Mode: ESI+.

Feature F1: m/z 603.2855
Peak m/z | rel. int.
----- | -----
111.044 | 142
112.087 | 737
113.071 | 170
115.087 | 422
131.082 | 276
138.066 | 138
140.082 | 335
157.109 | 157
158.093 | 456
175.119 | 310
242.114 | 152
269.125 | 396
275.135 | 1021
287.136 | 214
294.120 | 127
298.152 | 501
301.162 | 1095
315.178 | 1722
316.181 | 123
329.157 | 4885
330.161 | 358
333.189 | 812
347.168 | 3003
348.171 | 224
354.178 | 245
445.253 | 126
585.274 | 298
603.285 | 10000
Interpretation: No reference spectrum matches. Ranked ion formulas (unconfirmed): C21H43N6O14+ (100% of fragment height). Low-mass fragments fit 131.082 C5H11N2O2+, 115.087 C5H11N2O+. tR 80 s.

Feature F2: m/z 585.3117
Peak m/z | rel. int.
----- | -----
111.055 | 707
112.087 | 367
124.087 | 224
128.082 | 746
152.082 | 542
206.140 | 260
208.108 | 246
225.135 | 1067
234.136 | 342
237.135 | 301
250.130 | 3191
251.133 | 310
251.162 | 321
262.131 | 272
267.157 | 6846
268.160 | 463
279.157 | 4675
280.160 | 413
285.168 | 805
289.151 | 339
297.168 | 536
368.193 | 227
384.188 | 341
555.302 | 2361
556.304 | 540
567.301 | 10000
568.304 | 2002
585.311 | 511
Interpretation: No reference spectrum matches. Formula: undetermined. Neutral losses: H2O to 567.301, CH2O to 555.302. Low-mass fragments fit 111.055 C5H7N2O+. tR 87 s.

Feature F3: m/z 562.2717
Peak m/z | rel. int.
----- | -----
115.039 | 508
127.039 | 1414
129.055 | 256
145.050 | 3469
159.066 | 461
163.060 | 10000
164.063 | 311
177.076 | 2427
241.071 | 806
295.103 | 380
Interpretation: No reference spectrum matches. Formula: undetermined. Low-mass fragments fit 127.039 C6H7O3+, 115.039 C5H7O3+. tR 101 s.

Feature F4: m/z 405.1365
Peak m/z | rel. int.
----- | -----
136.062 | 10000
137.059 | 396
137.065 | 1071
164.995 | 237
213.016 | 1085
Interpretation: Ion C14H23N5O7P+, likely [M+H]+ of C14H22N5O7P; structure open. The selected precursor is its M+1 isotope peak. tR 108 s.

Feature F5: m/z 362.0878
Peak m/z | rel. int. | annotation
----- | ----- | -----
127.039 | 538 | C6H7O3+
151.039 | 584 | C8H7O3+
153.019 | 1725 | C7H5O4+
191.034 | 379 | 
193.050 | 1285 | C10H9O4+
217.050 | 274 | 
219.029 | 4045 | C11H7O5+
220.033 | 246 | 
237.040 | 250 | 
285.040 | 3987 | C15H9O6+ (C2H7NO2 lost)
286.043 | 282 | 
327.051 | 10000 | C17H11O7+ (H2O + NH3 lost)
328.054 | 1039 | 
345.061 | 2805 | C17H13O8+ (NH3 lost)
346.065 | 291 | 
Interpretation: Best ion formula, uncertain: C17H16NO8+. tR 126 s.

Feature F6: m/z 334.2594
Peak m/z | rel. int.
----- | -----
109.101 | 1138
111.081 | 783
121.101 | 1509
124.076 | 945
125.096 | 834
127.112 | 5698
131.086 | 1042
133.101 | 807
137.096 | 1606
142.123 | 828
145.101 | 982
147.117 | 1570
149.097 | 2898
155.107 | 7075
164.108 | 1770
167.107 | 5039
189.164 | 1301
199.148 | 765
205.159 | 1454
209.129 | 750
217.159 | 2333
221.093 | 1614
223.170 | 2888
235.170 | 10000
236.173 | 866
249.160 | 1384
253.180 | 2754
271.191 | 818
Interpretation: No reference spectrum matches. Ranked ion formulas (unconfirmed): C17H36NO5+ (92% of fragment height). Assuming C17H36NO5+: fragment formulas: 271.191 C15H27O4+, 253.180 C15H25O3+, 235.170 C15H23O2+, 223.170 C14H23O2+, 217.159 C15H21O+, 205.159 C14H21O+, 189.164 C14H21+, 167.107 C10H15O2+, 164.108 C10H14NO+, 155.107 C9H15O2+, 149.097 C10H13O+, 147.117 C11H15+, 145.101 C11H13+, 137.096 C9H13O+, 133.101 C10H13+, 131.086 C10H11+, 127.112 C8H15O+, 125.096 C8H13O+, 121.101 C9H13+, 111.081 C7H11O+, 109.101 C8H13+. tR 147 s.

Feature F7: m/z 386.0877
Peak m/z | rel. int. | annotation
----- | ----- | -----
110.071 | 224 | 
116.071 | 378 | 
142.050 | 1870 | C6H8NO3+
152.035 | 6357 | C7H6NO3+
153.038 | 296 | 
183.186 | 218 | 
193.050 | 1215 | C10H9O4+
211.181 | 391 | 
235.061 | 876 | C12H11O5+
258.077 | 352 | 
259.060 | 256 | 
281.045 | 233 | 
282.076 | 1190 | C16H12NO4+
298.072 | 908 | C16H12NO5+ (C3H4O3 lost)
300.087 | 870 | C16H14NO5+ (C3H2O3 lost)
306.169 | 459 | 
324.087 | 1760 | C18H14NO5+ (CH2O3 lost)
325.058 | 367 | 
325.090 | 242 | 
325.138 | 504 | 
326.066 | 10000 | C17H12NO6+ (C2H4O2 lost)
327.070 | 1021 | 
342.098 | 1445 | C18H16NO6+ (CO2 lost)
344.078 | 334 | 
350.067 | 1455 | C19H12NO6+ (2 H2O lost)
368.077 | 9097 | C19H14NO7+ (H2O lost)
369.081 | 1117 | 
386.088 | 6816 | C19H16NO8+ (precursor)
Interpretation: Best ion formula, uncertain: C19H16NO8+. tR 152 s.

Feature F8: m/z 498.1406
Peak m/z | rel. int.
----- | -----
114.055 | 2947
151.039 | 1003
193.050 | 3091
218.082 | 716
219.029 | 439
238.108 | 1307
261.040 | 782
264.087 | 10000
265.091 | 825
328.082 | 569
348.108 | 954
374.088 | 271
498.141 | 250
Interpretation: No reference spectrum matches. Ranked ion formulas (unconfirmed): C25H24NO10+ (97% of fragment height). Low-mass fragments fit 114.055 C5H8NO2+. tR 155 s.

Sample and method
Source: Streptomyces sp.
Instrument: Q Exactive
Medium: ISP-2 agar
Material: culture extract
Extract: methanol
Method: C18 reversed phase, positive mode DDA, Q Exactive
Time: 14 days
Dataset: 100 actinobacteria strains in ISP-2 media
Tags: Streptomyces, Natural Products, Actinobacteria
